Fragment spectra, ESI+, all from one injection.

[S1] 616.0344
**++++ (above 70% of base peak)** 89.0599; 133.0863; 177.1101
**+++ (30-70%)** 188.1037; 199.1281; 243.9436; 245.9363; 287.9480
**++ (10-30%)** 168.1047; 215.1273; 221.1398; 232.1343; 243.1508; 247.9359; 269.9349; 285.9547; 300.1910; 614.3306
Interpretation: Fragments with one fitting formula: 89.0599 C4H9O2+. Possible markers: 89.0599 (polyethylene glycol unit). No confident formula. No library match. Retention time: 4.0 min.

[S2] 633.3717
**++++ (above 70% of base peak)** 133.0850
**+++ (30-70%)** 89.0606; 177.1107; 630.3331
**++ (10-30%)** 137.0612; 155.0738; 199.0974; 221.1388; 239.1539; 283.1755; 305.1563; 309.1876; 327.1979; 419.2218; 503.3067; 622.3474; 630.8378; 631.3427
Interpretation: Best ion formula, uncertain: C28H57O15+. This scan alone may not settle the call. Retention time: 3.4 min.

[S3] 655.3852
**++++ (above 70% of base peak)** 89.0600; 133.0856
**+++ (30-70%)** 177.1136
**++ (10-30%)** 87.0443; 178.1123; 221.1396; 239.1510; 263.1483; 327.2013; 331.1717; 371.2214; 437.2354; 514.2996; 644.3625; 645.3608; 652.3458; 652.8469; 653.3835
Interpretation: Fragments with one fitting formula: 89.0600 C4H9O2+, 87.0443 C4H7O2+. Possible markers: 89.0600 (polyethylene glycol unit). No confident formula. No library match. Retention time: 3.5 min.

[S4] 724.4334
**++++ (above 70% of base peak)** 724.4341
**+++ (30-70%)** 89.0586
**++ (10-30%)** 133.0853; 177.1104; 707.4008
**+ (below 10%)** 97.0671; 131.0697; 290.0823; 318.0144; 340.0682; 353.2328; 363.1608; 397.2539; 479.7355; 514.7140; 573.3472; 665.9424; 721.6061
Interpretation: Best ion formula, uncertain: C31H66NO17+. This scan alone may not settle the call. Retention time: 3.4 min.

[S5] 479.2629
**++++ (above 70% of base peak)** 89.0599 [C4H9O2+]; 133.0869
**+++ (30-70%)** 124.0810; 146.0932; 155.0990; 177.1126
**++ (10-30%)** 87.0444 [C4H7O2+]; 102.0671; 199.1237; 461.2593
**+ (below 10%)** 144.0786; 164.1017; 168.1029; 221.1420; 309.1923; 425.2282; 462.2556; 476.2614
Interpretation: Likely formula C26H38O8 ([M+H]+, ion C26H39O8+). This scan alone may not settle the call. Confidence 0.83. Retention time: 3.8 min.

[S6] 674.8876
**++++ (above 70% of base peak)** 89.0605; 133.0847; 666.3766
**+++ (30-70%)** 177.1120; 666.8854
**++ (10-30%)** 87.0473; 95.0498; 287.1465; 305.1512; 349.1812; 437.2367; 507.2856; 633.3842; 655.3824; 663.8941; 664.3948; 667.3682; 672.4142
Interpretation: Fragments with one fitting formula: 95.0498 C6H7O+, 89.0605 C4H9O2+. Possible markers: 89.0605 (polyethylene glycol unit). No confident formula. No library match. Retention time: 3.5 min.

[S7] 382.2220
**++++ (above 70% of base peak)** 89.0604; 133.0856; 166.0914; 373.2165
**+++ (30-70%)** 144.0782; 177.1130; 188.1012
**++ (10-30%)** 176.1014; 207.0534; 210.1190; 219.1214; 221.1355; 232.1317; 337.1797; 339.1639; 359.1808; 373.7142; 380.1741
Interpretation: Best ion formula, uncertain: C20H32NO6+. This scan alone may not settle the call. Retention time: 3.2 min.

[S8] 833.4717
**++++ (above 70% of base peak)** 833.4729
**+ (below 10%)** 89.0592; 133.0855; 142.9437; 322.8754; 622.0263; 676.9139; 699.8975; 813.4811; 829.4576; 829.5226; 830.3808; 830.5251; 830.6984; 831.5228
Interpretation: Best ion formula, uncertain: C36H74NaO19+. Another ion of the same compound would help confirm this. Retention time: 3.3 min.

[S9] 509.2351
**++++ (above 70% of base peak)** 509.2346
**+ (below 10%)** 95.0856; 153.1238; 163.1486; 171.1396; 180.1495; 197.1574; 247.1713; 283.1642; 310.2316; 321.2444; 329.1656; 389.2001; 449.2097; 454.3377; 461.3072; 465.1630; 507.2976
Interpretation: Best ion formula, uncertain: C24H38NaO10+. This scan alone may not settle the call. Retention time: 5.4 min.

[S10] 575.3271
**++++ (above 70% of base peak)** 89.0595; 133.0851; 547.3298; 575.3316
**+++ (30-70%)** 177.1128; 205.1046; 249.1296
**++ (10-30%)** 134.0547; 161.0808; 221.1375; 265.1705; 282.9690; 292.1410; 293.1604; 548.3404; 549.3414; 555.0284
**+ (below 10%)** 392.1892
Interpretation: Precursor loses CO to 547.3298. Fragments with one fitting formula: 89.0595 C4H9O2+. Possible markers: 89.0595 (polyethylene glycol unit). No confident formula. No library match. Retention time: 3.2 min.

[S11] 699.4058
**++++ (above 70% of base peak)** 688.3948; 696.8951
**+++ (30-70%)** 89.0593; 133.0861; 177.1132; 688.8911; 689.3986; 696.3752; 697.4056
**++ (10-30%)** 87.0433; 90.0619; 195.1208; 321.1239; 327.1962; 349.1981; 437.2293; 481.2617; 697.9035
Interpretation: Fragments with one fitting formula: 89.0593 C4H9O2+, 87.0433 C4H7O2+. Possible markers: 89.0593 (polyethylene glycol unit). No confident formula. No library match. Retention time: 3.5 min.

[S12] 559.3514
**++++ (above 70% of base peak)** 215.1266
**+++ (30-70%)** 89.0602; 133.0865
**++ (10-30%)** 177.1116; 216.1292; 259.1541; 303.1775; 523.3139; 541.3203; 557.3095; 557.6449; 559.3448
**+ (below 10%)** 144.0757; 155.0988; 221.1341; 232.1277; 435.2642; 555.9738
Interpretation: Fragments with one fitting formula: 144.0757 C5H10N3O2+, 89.0602 C4H9O2+. Possible markers: 89.0602 (polyethylene glycol unit). No confident formula. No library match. Retention time: 3.9 min.

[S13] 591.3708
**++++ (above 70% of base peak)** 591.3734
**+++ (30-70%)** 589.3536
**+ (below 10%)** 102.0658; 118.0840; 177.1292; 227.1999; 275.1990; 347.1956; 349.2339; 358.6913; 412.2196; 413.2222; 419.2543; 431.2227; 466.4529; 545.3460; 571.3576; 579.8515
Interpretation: Fragments with one fitting formula: 102.0658 C3H8N3O+. No confident formula. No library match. Retention time: 5.3 min.

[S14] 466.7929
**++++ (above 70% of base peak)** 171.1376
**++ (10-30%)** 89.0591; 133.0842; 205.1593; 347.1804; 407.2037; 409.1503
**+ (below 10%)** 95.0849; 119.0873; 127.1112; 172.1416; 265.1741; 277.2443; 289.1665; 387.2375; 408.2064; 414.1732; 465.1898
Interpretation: Fragments with one fitting formula: 95.0849 C7H11+, 89.0591 C4H9O2+. No confident formula. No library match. Retention time: 5.1 min.

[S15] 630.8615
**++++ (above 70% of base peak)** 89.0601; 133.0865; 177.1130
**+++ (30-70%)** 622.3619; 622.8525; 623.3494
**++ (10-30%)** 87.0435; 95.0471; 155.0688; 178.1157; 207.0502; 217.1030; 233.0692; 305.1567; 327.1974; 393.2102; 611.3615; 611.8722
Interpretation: Fragments with one fitting formula: 89.0601 C4H9O2+, 87.0435 C4H7O2+. Possible markers: 89.0601 (polyethylene glycol unit). No confident formula. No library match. Retention time: 3.4 min.

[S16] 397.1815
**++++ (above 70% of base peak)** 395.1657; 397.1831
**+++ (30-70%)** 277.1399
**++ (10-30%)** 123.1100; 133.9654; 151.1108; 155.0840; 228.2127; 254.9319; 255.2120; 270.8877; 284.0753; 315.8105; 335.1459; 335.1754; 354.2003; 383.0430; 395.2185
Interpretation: No confident formula. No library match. Retention time: 4.7 min.

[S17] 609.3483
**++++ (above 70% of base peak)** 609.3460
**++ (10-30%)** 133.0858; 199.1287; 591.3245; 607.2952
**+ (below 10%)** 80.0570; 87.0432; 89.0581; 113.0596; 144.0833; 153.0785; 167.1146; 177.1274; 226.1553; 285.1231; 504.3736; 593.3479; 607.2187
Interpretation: Fragments with one fitting formula: 87.0432 C4H7O2+. No confident formula. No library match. Retention time: 4.1 min.

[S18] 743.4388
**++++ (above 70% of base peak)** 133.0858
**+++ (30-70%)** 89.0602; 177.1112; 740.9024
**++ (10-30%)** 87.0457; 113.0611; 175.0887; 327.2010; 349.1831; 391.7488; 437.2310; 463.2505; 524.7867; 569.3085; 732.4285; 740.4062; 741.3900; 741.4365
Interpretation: Fragments with one fitting formula: 89.0602 C4H9O2+. Possible markers: 89.0602 (polyethylene glycol unit). No confident formula. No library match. Retention time: 3.6 min.

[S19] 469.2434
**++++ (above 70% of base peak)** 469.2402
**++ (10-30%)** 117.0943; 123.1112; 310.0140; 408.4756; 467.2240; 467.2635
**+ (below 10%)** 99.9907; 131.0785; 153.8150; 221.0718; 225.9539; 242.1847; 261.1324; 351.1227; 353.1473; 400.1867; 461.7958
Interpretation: No confident formula. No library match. Retention time: 4.7 min.

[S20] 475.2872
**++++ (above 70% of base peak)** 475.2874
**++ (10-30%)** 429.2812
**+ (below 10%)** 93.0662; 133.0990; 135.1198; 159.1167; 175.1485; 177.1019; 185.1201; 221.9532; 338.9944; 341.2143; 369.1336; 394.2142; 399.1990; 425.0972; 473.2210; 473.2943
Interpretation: Precursor loses CH2O2 to 429.2812. Fragments with one fitting formula: 159.1167 C12H15+. No confident formula. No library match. Retention time: 4.7 min.

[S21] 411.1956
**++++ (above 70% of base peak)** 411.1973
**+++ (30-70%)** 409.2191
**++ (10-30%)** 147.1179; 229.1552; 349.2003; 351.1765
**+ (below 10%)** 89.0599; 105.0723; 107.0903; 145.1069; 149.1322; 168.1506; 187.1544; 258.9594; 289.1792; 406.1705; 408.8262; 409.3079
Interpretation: Fragments with one fitting formula: 149.1322 C11H17+, 89.0599 C4H9O2+. No confident formula. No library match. Retention time: 5.2 min.

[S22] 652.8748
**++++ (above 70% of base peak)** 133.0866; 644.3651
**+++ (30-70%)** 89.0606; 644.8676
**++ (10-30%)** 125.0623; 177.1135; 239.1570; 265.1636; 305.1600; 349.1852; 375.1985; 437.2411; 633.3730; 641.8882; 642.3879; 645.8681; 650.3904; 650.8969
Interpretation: No confident formula. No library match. Retention time: 3.4 min.

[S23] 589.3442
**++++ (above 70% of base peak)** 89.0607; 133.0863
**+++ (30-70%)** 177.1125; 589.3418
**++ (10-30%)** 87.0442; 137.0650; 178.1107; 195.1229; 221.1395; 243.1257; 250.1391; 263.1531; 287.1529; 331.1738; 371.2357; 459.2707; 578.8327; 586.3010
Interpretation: Best ion formula, uncertain: C26H53O14+. This scan alone may not settle the call. Retention time: 3.4 min.

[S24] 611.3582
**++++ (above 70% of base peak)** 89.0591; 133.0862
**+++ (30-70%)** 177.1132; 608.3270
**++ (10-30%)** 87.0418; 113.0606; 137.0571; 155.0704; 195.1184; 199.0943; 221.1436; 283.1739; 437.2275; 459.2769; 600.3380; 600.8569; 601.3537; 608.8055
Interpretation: Fragments with one fitting formula: 155.0704 C8H11O3+, 89.0591 C4H9O2+. Possible markers: 89.0591 (polyethylene glycol unit). No confident formula. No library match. Retention time: 3.4 min.

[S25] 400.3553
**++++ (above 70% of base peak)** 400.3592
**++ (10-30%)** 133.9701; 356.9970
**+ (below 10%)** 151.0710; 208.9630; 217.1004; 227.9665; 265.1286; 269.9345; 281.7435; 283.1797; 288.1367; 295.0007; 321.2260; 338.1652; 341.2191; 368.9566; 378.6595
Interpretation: Best ion formula, uncertain: C27H46NO+. This scan alone may not settle the call. Retention time: 4.5 min.

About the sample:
Source: Homo sapiens
Acquired on: maXis impact HD
Sample: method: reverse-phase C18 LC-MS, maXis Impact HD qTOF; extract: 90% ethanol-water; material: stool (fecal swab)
Dataset: American Gut Phase 1 - Metabolomics
MassIVE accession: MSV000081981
